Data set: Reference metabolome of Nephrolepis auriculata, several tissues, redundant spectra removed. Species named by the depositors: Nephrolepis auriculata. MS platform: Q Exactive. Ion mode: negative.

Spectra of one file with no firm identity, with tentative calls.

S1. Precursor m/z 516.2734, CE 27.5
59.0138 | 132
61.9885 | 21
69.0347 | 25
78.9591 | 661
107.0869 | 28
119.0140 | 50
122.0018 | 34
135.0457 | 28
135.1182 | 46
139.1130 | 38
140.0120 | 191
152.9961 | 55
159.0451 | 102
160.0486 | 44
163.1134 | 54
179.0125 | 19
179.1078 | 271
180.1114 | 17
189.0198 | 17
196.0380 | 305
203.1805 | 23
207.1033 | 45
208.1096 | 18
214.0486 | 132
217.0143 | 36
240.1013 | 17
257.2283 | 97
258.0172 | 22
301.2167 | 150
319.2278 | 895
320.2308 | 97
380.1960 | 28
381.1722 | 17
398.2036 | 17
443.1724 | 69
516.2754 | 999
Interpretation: Fragments: 196.0380 C5H11NO5P-, 179.1078 C11H15O2-, 140.0120 C2H7NO4P-, 78.9591 O3P-. The ion is C25H43NO8P-. Likely class: Glycerophospholipids. Confidence 0.98.

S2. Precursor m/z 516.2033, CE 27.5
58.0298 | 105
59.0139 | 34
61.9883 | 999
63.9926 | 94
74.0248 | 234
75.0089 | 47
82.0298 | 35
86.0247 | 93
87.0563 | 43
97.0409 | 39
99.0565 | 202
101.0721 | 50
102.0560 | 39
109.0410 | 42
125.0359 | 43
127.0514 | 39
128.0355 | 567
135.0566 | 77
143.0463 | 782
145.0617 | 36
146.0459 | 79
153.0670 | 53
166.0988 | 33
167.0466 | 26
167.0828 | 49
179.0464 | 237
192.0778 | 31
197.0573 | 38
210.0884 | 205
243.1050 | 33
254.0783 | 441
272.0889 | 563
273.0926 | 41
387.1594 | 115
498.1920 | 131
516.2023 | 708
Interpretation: Small ions: 143.0463 C5H7N2O3-, 128.0355 C5H6NO3-, 99.0565 C4H7N2O-, 74.0248 C2H4NO2-, 58.0298 C2H4NO-.

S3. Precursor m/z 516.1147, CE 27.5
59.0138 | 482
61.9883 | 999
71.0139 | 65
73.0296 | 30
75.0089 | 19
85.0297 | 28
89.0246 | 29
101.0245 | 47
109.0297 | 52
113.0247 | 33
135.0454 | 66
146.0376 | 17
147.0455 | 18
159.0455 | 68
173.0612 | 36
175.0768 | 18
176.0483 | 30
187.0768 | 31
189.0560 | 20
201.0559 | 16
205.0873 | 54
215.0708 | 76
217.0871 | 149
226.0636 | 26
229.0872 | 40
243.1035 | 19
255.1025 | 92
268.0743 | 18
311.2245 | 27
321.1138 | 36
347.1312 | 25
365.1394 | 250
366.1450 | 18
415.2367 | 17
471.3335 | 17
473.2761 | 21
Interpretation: Small ions: 109.0297 C6H5O2-, 71.0139 C3H3O2-, 59.0138 C2H3O2-.

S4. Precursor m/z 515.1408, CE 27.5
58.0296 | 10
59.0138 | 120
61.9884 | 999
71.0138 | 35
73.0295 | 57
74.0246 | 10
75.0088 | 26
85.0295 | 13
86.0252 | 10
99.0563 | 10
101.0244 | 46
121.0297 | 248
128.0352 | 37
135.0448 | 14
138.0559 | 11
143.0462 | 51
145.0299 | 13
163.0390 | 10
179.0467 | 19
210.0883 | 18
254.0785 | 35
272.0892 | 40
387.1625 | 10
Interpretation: Small ions: 143.0462 C5H7N2O3-, 73.0295 C3H5O2-, 59.0138 C2H3O2-.

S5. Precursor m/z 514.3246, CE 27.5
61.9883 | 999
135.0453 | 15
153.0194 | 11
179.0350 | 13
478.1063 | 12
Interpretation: Formula candidates: C23H48NO11- (score 0.36, explains 92%).

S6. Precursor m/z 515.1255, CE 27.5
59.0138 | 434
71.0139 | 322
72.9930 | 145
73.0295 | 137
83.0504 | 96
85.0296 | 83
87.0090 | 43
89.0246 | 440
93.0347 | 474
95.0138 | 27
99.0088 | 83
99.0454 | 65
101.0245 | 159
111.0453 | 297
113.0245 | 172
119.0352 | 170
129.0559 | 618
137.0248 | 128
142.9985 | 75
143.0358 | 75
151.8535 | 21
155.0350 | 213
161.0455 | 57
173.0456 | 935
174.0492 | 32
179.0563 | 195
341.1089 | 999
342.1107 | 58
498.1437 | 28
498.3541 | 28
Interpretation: Fragment formulas: 173.0456 C7H9O5-, 129.0559 C6H9O3-. C18H27O17-; most likely C18H28O17 as [M-H]-. No structure assigned. Confidence 0.90.

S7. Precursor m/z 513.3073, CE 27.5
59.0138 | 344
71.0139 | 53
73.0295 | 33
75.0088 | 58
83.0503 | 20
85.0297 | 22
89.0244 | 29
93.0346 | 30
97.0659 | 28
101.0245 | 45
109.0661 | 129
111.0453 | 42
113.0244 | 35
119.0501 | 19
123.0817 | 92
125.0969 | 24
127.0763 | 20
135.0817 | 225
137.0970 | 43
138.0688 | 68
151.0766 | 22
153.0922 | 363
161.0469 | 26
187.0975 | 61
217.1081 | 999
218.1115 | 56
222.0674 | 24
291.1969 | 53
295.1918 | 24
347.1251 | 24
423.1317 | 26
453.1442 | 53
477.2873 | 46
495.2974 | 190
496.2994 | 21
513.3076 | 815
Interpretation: Losses from the precursor: H2O to 495.2974. Fragments: 217.1081 C10H17O5-, 153.0922 C9H13O2-. Ion formula probably C27H45O9-. Confidence 0.59.

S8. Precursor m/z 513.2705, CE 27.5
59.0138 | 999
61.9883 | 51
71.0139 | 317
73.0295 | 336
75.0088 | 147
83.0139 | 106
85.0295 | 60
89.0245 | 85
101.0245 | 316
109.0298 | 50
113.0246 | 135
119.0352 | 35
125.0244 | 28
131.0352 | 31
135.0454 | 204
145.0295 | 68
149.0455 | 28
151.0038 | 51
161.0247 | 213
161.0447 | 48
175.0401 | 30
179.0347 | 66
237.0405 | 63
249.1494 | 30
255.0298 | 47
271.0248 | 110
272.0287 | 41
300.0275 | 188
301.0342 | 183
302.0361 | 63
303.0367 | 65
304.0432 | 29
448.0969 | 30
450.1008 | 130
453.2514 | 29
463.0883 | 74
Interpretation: Fragments: 161.0247 C9H5O3-, 135.0454 C8H7O2-, 101.0245 C4H5O3-, 73.0295 C3H5O2-, 71.0139 C3H3O2-, 59.0138 C2H3O2-. Ion formula probably C26H41O10-. Confidence 0.90.

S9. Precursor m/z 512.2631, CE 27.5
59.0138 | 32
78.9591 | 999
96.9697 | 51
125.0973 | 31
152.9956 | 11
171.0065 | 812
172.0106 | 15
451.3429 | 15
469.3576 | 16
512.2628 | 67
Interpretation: Fragments: 171.0065 C3H8O6P-, 96.9697 H2O4P-, 78.9591 O3P-. Tentatively the lipid LPS 16:0;O (C22H44NO10P, [M-H]-). Confidence 0.71.

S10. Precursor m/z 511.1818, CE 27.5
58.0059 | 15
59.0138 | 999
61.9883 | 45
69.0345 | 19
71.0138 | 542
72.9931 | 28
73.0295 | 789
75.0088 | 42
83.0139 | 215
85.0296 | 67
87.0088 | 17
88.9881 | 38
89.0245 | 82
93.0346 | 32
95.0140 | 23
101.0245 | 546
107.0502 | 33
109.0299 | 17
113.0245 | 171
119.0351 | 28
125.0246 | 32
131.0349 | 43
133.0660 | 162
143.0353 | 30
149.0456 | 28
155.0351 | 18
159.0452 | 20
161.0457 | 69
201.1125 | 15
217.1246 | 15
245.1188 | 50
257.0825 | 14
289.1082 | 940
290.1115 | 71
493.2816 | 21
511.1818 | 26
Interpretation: Fragments: 289.1082 C16H17O5-, 101.0245 C4H5O3-, 73.0295 C3H5O2-, 59.0138 C2H3O2-. Ion formula probably C24H31O12-. Confidence 0.83.

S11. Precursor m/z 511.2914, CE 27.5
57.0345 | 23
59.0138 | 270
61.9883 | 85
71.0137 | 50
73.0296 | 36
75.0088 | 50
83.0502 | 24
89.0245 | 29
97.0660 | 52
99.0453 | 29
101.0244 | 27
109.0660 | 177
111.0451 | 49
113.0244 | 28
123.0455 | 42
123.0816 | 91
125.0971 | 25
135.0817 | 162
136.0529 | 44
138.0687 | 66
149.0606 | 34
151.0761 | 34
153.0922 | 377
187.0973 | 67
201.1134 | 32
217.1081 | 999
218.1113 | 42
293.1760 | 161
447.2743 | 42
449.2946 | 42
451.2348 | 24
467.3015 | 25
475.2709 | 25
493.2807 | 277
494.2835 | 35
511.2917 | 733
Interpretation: Assigned ions: 217.1081 C10H17O5-, 153.0922 C9H13O2-, 59.0138 C2H3O2-. Ion formula probably C27H43O9-. Confidence 0.84.

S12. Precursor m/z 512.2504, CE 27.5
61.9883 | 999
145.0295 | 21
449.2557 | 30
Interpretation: Ion formula probably C25H38NO10-. Confidence 0.54.

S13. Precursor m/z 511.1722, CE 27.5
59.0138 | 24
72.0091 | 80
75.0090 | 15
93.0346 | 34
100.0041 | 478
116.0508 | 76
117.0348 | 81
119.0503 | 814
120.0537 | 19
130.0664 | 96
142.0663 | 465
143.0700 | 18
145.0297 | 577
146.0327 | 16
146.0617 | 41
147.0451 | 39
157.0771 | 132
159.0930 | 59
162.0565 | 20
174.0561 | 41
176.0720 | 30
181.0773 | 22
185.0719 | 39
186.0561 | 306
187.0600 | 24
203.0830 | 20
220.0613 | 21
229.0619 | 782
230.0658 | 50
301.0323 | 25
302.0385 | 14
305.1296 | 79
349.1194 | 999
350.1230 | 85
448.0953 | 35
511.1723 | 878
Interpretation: Losses from the precursor: C6H10O5 to 349.1194. Main product ions: 229.0619 C12H9N2O3-, 119.0503 C8H7O-. C26H27N2O9-; most likely C26H28N2O9 as [M-H]-. No structure assigned. Confidence 0.99.
Ranked candidates for C26H28N2O9 [M-H]-: 12% O=C(C=Cc1ccc(OC2OC(CO)C(O)C(O)C2O)cc1)NC(Cc1c[nH]c2ccccc12)C(=O)O (in silico); 88% something else

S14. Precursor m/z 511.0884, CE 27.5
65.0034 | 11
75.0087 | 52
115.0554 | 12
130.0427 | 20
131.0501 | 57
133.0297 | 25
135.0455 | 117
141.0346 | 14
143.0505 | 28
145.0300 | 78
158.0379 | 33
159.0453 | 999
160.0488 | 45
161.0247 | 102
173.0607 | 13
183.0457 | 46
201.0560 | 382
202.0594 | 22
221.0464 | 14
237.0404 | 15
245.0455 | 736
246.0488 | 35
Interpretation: Fragments: 245.0455 C13H9O5-, 201.0560 C12H9O3-, 161.0247 C9H5O3-, 159.0453 C10H7O2-, 145.0300 C9H5O2-, 135.0455 C8H7O2-. Ion formula probably C25H19O12-. Confidence 0.80.

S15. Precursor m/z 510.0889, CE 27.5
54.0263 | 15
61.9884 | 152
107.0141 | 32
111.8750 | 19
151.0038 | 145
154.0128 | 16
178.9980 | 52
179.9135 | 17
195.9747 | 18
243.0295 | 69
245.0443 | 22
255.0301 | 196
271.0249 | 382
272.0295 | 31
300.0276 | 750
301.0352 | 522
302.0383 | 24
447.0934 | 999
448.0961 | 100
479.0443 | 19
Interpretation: Ion formula probably C21H20NO14-. Confidence 0.58.

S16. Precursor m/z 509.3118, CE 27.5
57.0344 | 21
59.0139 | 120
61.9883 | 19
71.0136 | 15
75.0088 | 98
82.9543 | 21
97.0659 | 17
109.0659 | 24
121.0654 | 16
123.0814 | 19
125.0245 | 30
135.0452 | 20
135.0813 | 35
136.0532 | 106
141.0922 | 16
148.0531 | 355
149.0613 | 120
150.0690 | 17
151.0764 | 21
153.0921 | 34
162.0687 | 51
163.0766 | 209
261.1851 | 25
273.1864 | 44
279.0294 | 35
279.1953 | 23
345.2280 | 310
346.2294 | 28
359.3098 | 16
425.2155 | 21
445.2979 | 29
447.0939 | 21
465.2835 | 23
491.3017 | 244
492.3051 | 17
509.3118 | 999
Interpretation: Losses from the precursor: H2O to 491.3017. Main product ions: 491.3017 C28H43O7-, 163.0766 C10H11O2-, 59.0139 C2H3O2-. Ion formula probably C28H45O8-. Confidence 0.81.
